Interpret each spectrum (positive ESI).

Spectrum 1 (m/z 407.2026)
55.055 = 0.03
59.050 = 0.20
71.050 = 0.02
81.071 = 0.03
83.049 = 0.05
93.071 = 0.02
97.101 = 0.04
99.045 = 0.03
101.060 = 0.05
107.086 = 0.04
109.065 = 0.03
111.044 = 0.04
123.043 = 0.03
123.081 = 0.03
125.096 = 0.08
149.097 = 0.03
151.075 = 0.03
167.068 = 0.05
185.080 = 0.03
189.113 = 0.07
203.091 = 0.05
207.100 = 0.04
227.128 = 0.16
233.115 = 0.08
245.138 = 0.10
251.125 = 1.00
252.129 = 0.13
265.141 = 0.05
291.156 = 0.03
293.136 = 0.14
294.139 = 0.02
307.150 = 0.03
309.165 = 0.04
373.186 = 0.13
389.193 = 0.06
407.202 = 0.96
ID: Likely formula C20H32O7 ([M+Na]+, ion C20H32NaO7+). A better scan would help confirm this. (p = 0.71). Elutes at 2.7 min.
Peaks: 407.202: precursor; 389.193: C20H30NaO6+ (loss of H2O); 293.136: C14H22NaO5+; 265.141: C13H22NaO4+; 251.125: C12H20NaO4+; 245.138: C12H21O5+; 233.115: C12H18NaO3+; 227.128: C12H19O4+; 203.091: C9H15O5+; 189.113: C9H17O4+; 167.068: C7H12NaO3+; 125.096: C8H13O+; 111.044: C6H7O2+; 107.086: C8H11+; 101.060: C5H9O2+; 83.049: C5H7O+; 59.050: C3H7O+

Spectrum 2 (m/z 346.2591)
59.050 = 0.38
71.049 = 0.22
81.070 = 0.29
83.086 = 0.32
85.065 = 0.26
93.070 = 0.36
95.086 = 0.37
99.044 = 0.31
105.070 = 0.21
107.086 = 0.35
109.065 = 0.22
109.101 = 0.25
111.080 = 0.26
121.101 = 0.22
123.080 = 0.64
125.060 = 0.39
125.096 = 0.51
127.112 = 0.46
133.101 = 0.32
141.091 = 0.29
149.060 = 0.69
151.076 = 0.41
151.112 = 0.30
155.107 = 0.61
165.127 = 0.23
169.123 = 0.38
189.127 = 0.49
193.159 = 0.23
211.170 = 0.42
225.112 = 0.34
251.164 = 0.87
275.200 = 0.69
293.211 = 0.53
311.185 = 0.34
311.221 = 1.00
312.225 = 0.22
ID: Tentative composition C18H36NO5+. A better scan would help confirm this. (p = 0.64). Elutes at 2.7 min.
Peaks: 311.221: C18H31O4+ (loss of H2O + NH3); 293.211: C18H29O3+ (loss of 2 H2O + NH3); 275.200: C18H27O2+ (loss of H9NO3); 251.164: C15H23O3+ (loss of C3H13NO2); 211.170: C13H23O2+; 189.127: C13H17O+; 169.123: C10H17O2+; 165.127: C11H17O+; 155.107: C9H15O2+; 151.112: C10H15O+; 151.076: C9H11O2+; 149.060: C9H9O2+; 141.091: C8H13O2+; 133.101: C10H13+; 127.112: C8H15O+; 125.096: C8H13O+; 125.060: C7H9O2+; 123.080: C8H11O+; 121.101: C9H13+; 111.080: C7H11O+; 109.101: C8H13+; 109.065: C7H9O+; 107.086: C8H11+; 105.070: C8H9+; 99.044: C5H7O2+; 95.086: C7H11+; 93.070: C7H9+; 85.065: C5H9O+; 83.086: C6H11+; 81.070: C6H9+; 71.049: C4H7O+; 59.050: C3H7O+

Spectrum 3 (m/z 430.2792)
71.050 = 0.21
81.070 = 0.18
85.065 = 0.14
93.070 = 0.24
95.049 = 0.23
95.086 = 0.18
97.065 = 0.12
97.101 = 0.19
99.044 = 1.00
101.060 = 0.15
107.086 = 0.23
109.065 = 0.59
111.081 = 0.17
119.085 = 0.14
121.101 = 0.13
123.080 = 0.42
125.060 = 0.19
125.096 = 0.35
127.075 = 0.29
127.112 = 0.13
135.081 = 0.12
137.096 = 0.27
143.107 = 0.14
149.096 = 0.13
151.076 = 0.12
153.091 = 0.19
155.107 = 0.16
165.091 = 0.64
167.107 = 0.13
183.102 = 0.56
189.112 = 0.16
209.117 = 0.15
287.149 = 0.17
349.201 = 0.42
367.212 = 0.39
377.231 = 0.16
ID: Likely formula C22H36O7 ([M+NH4]+, ion C22H40NO7+). A better scan would help confirm this. (p = 0.87). Elutes at 2.7 min.
Peaks: 377.231: C22H33O5+ (loss of 2 H2O + NH3); 367.212: C20H31O6+ (loss of C2H9NO); 349.201: C20H29O5+ (loss of C2H11NO2); 287.149: C14H23O6+; 209.117: C12H17O3+; 189.112: C9H17O4+; 183.102: C10H15O3+; 167.107: C10H15O2+; 165.091: C10H13O2+; 155.107: C9H15O2+; 153.091: C9H13O2+; 151.076: C9H11O2+; 149.096: C10H13O+; 143.107: C8H15O2+; 137.096: C9H13O+; 135.081: C9H11O+; 127.112: C8H15O+; 127.075: C7H11O2+; 125.096: C8H13O+; 125.060: C7H9O2+; 123.080: C8H11O+; 121.101: C9H13+; 119.085: C9H11+; 111.081: C7H11O+; 109.065: C7H9O+; 107.086: C8H11+; 101.060: C5H9O2+; 99.044: C5H7O2+; 97.101: C7H13+; 97.065: C6H9O+; 95.086: C7H11+; 95.049: C6H7O+; 93.070: C7H9+; 85.065: C5H9O+; 81.070: C6H9+; 71.050: C4H7O+

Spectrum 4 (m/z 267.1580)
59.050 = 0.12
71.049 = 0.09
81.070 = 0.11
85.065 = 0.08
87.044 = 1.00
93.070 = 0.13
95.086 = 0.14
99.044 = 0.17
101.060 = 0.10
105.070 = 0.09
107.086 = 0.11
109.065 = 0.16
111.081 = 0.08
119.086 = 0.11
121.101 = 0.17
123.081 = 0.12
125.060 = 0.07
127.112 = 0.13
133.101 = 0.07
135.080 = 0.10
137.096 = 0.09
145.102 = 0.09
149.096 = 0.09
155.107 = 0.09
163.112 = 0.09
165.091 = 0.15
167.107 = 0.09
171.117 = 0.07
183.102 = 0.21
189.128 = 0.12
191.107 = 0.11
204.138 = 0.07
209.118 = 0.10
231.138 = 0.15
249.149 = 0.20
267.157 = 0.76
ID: Losses from the precursor: H2O to 249.149, C6H10O4 to 121.101. Ranked ion formulas (unconfirmed): C15H23O4+ 0.86. Assuming C15H23O4+: peaks explained: 249.149 C15H21O3+, 231.138 C15H19O2+, 209.118 C12H17O3+, 191.107 C12H15O2+, 189.128 C13H17O+, 183.102 C10H15O3+, 171.117 C13H15+, 167.107 C10H15O2+, 165.091 C10H13O2+, 163.112 C11H15O+, 155.107 C9H15O2+, 149.096 C10H13O+, 145.102 C11H13+, 137.096 C9H13O+, 135.080 C9H11O+, 133.101 C10H13+, 127.112 C8H15O+, 125.060 C7H9O2+, 123.081 C8H11O+, 121.101 C9H13+, 119.086 C9H11+, 111.081 C7H11O+, 109.065 C7H9O+, 107.086 C8H11+, 105.070 C8H9+, 101.060 C5H9O2+, 99.044 C5H7O2+, 95.086 C7H11+, 93.070 C7H9+, 87.044 C4H7O2+, 85.065 C5H9O+, 81.070 C6H9+, 71.049 C4H7O+, 59.050 C3H7O+. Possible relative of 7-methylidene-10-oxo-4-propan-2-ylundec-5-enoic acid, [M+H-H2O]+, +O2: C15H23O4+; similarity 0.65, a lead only. Elutes at 2.7 min.

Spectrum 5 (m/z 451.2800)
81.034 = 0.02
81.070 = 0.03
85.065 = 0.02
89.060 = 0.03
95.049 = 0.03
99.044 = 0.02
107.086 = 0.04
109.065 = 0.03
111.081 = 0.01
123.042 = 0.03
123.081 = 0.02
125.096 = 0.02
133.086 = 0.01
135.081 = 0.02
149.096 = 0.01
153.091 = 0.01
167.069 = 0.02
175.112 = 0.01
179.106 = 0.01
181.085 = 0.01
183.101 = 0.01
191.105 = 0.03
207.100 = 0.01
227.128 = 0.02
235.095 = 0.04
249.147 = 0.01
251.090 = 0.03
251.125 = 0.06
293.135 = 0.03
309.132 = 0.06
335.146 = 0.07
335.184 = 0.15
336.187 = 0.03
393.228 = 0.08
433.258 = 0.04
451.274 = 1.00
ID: Small ions: 123.081 C8H11O+, 109.065 C7H9O+, 107.086 C8H11+, 89.060 C4H9O2+, 81.070 C6H9+. Elutes at 2.7 min.

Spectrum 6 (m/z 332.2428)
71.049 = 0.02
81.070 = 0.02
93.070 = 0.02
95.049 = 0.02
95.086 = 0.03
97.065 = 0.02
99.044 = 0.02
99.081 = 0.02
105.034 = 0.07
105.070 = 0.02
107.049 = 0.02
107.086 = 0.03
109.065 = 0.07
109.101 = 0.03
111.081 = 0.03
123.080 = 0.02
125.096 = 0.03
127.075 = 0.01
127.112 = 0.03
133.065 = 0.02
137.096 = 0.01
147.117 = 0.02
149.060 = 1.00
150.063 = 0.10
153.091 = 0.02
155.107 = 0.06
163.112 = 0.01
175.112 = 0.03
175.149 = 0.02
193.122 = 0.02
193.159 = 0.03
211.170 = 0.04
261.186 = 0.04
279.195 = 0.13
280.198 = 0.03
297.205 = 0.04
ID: Likely formula C17H30O5 ([M+NH4]+, ion C17H34NO5+). (p = 0.77). Elutes at 2.7 min.
Peaks: 279.195: C17H27O3+ (loss of 2 H2O + NH3); 155.107: C9H15O2+; 149.060: C9H9O2+; 109.065: C7H9O+; 105.034: C7H5O+

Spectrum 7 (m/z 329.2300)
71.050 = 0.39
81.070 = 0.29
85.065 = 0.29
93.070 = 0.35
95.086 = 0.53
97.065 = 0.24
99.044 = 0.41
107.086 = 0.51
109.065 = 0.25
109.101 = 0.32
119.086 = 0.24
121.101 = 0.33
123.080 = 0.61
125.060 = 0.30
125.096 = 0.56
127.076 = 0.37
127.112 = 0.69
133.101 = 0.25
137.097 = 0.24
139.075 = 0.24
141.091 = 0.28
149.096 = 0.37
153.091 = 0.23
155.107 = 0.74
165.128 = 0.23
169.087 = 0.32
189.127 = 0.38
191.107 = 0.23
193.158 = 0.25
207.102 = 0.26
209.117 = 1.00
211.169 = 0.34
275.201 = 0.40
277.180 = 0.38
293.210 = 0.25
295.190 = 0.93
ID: Likely formula C18H32O5 ([M+H]+, ion C18H33O5+). (p = 0.82). Elutes at 2.7 min.
Peaks: 295.190: C17H27O4+ (loss of CH6O); 293.210: C18H29O3+ (loss of 2 H2O); 277.180: C17H25O3+ (loss of CH8O2); 275.201: C18H27O2+ (loss of 3 H2O); 211.169: C13H23O2+; 193.158: C13H21O+; 169.087: C9H13O3+; 165.128: C11H17O+; 155.107: C9H15O2+; 153.091: C9H13O2+; 149.096: C10H13O+; 141.091: C8H13O2+; 139.075: C8H11O2+; 137.097: C9H13O+; 133.101: C10H13+; 127.112: C8H15O+; 127.076: C7H11O2+; 125.096: C8H13O+; 125.060: C7H9O2+; 123.080: C8H11O+; 121.101: C9H13+; 119.086: C9H11+; 109.101: C8H13+; 109.065: C7H9O+; 107.086: C8H11+; 99.044: C5H7O2+; 97.065: C6H9O+; 95.086: C7H11+; 93.070: C7H9+; 85.065: C5H9O+; 81.070: C6H9+; 71.050: C4H7O+

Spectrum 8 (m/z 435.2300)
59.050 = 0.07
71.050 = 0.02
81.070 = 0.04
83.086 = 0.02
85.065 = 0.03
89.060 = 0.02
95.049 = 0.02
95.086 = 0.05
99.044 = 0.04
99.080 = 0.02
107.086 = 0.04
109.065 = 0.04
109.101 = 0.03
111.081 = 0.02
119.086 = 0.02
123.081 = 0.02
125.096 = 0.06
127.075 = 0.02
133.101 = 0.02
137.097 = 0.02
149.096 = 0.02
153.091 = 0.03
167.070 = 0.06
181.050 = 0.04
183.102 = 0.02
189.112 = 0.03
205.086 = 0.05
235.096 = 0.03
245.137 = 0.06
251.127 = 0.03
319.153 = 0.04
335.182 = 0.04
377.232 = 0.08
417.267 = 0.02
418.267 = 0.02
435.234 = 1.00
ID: Small ions: 149.096 C10H13O+, 137.097 C9H13O+, 133.101 C10H13+, 125.096 C8H13O+, 119.086 C9H11+, 109.101 C8H13+, 107.086 C8H11+, 95.086 C7H11+, 89.060 C4H9O2+, 83.086 C6H11+, 81.070 C6H9+, 71.050 C4H7O+, 59.050 C3H7O+. Ranked ion formulas (unconfirmed): C24H36O5P+ 0.18. Elutes at 2.7 min.

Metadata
Sample origin: Homo sapiens
Acquired on: Q Exactive
This injection: extract: ethanol-water (9:1); time: day 5; material: arm skin swab; method: C18 reverse phase, positive ESI, Q Exactive
